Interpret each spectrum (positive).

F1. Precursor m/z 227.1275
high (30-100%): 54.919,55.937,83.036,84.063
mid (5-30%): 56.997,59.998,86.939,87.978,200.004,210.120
Ion formula probably C12H19O4+. A better scan would help confirm this. Much of the strong signal is not assigned to this ion. Retention 4.9 min.

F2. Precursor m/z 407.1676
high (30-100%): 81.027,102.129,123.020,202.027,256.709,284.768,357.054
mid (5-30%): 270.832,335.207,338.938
Ion formula probably C19H28NaO8+. Retention 4.8 min.

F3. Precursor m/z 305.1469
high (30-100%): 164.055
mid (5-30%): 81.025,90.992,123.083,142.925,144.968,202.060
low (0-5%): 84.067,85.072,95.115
The ion is C14H22N2NaO4+. A better scan would help confirm this. Retention 4.8 min.

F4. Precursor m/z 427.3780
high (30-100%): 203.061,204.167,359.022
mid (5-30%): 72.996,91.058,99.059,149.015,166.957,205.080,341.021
The ion is C26H51O4+. A better scan would help confirm this. Much of the strong signal is not assigned to this ion. Retention 4.8 min.

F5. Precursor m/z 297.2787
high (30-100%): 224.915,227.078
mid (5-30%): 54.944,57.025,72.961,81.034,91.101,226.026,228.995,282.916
Ion formula probably C19H37O2+. Much of the strong signal is not assigned to this ion. Retention 4.8 min.

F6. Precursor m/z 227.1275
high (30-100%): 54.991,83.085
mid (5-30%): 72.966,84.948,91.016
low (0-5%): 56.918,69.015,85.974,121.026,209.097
The ion is C12H19O4+. A better scan would help confirm this. Much of the strong signal is not assigned to this ion. Retention 4.8 min.

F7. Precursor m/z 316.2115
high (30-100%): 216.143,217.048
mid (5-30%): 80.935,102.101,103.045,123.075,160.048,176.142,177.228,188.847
The ion is C16H30NO5+. A better scan would help confirm this. Much of the strong signal is not assigned to this ion. Retention 4.7 min.

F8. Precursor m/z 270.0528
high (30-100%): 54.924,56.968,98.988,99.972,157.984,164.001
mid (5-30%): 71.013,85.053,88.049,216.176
Formula: undetermined. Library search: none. Retention 4.7 min.

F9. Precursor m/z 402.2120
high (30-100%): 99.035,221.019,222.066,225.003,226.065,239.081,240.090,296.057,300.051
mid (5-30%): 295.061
Reads as siloxane background ion. A better scan would help confirm this. Retention 4.8 min.

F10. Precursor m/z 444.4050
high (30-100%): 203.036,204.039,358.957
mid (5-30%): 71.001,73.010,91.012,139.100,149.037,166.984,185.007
Ion formula probably C26H54NO4+. Much of the strong signal is not assigned to this ion. Retention 4.7 min.

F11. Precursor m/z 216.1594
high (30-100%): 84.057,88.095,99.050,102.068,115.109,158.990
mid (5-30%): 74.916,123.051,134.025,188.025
Ion formula probably C11H22NO3+. Much of the strong signal is not assigned to this ion. Retention 4.8 min.

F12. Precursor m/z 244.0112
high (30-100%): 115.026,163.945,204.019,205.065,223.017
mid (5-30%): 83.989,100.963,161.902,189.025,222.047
Formula: undetermined. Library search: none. Retention 4.8 min.

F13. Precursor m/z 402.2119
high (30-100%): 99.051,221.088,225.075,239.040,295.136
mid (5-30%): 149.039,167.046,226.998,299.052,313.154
Reads as siloxane background ion. A better scan would help confirm this. Retention 4.8 min.

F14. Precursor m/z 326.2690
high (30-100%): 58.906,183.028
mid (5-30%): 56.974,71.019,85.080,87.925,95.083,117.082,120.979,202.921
Ion formula probably C19H36NO3+. Much of the strong signal is not assigned to this ion. Retention 4.7 min.

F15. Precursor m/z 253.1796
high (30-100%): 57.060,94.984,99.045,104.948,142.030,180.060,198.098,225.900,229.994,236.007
Formula: undetermined. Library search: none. Retention 4.8 min.

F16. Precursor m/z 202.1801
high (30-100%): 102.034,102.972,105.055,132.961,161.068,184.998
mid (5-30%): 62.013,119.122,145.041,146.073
Ion formula probably C11H24NO2+. Much of the strong signal is not assigned to this ion. Retention 4.8 min.

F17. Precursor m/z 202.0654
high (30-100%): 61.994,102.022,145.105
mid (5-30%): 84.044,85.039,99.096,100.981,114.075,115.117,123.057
Formula: undetermined. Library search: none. Retention 4.8 min.

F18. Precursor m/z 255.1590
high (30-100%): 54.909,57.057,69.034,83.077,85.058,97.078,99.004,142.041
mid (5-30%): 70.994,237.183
Formula: undetermined. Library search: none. Retention 4.7 min.

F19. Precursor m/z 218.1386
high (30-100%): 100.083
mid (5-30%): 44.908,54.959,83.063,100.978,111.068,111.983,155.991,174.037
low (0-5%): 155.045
Ion formula probably C10H20NO4+. Much of the strong signal is not assigned to this ion. Retention 4.8 min.

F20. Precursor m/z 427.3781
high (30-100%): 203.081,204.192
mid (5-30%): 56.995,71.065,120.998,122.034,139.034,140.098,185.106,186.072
The ion is C26H51O4+. A better scan would help confirm this. Much of the strong signal is not assigned to this ion. Retention 4.8 min.

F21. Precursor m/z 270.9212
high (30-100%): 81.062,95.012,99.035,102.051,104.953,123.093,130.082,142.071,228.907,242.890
Neutral losses: C2H4 to 242.890. Formula: undetermined. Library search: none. Retention 4.8 min.

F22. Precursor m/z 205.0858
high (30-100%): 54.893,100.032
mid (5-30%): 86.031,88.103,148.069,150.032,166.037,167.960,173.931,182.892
Ion formula probably C12H13O3+. Much of the strong signal is not assigned to this ion. Retention 4.8 min.

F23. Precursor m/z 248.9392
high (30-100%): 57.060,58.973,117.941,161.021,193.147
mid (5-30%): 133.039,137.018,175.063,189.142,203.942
Formula: undetermined. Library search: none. Retention 4.8 min.

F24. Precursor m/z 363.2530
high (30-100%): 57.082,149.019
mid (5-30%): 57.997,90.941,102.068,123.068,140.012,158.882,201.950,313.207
Ion formula probably C22H35O4+. Much of the strong signal is not assigned to this ion. Retention 4.8 min.

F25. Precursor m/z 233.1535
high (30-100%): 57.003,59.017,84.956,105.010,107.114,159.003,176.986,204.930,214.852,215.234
Ion formula probably C15H21O2+. Much of the strong signal is not assigned to this ion. Retention 4.8 min.

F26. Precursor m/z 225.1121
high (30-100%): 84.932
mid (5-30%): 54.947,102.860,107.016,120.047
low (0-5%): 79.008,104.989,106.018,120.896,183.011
The ion is C12H17O4+. A better scan would help confirm this. Much of the strong signal is not assigned to this ion. Retention 4.7 min.

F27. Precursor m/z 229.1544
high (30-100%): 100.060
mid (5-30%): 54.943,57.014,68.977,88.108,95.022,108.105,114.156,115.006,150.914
Ion formula probably C11H21N2O3+. A better scan would help confirm this. Much of the strong signal is not assigned to this ion. Retention 4.8 min.

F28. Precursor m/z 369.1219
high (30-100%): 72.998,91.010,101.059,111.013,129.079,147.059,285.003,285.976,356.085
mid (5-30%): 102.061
Formula: undetermined. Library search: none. Retention 4.8 min.

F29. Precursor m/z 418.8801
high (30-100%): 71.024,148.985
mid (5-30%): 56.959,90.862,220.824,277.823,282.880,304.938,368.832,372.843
Reads as inorganic or metal-containing ion. Retention 4.7 min.

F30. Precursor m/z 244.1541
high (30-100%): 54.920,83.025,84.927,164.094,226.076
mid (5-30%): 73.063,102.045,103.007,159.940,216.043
The ion is C12H22NO4+. A better scan would help confirm this. Much of the strong signal is not assigned to this ion. Retention 4.8 min.

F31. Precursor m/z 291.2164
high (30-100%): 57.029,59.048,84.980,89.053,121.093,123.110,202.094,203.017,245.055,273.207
Formula: undetermined. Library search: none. Retention 4.8 min.

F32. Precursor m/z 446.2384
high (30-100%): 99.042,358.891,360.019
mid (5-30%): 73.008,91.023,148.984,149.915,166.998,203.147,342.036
Ion formula probably C21H36NO9+. Much of the strong signal is not assigned to this ion. Retention 4.8 min.

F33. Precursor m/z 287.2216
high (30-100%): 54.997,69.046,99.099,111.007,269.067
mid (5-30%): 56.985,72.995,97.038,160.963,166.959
Formula: undetermined. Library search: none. Retention 4.7 min.

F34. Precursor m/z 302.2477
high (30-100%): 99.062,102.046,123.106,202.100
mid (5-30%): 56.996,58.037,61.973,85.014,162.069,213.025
Ion formula probably C20H32NO+. Retention 4.8 min.

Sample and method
Organism or sample type: Homo sapiens
Acquired on: Orbitrap Eclipse
Study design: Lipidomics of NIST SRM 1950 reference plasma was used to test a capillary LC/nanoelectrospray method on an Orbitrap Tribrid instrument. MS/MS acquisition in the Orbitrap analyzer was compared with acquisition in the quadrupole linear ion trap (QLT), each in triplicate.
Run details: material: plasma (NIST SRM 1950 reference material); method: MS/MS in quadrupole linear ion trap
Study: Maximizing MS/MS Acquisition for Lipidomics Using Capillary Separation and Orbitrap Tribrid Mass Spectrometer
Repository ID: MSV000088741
